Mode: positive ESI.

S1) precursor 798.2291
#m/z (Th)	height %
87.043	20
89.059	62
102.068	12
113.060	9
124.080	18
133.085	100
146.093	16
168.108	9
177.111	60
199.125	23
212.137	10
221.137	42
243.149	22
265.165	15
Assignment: Ion formula probably C39H41KN3O13+. This ion alone may not settle the call. RT 255 s.
Annotated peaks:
221.137 C10H21O5+
212.137 C10H18N3O2+
199.125 C13H15N2+
177.111 C8H17O4+
146.093 C5H12N3O2+
133.085 C6H13O3+
113.060 C6H9O2+
89.059 C4H9O2+
87.043 C4H7O2+

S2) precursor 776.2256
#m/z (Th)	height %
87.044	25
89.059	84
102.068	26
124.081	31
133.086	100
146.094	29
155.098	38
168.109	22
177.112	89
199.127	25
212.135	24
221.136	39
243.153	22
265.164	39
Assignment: Ion formula probably C32H42NO21+. This scan alone may not settle the call. RT 254 s.
Annotated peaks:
265.164 C12H25O6+
221.136 C10H21O5+
177.112 C8H17O4+
133.086 C6H13O3+
89.059 C4H9O2+
87.044 C4H7O2+

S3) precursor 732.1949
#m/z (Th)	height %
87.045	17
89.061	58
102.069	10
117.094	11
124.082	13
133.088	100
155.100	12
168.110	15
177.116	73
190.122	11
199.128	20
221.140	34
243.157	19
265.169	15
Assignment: Ion formula probably C37H34NO15+. This scan alone may not settle the call. RT 251 s.
Annotated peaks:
190.122 C12H16NO+
89.061 C4H9O2+
87.045 C4H7O2+

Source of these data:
Sample origin: Homo sapiens
MS platform: impact
Time: day 2
Extract: ethanol-water (9:1)
Clinical group: healthy
Method: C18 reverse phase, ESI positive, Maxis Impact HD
Material: feces
Study: Malawi Legume Study
Keywords: Stool, metabolomics
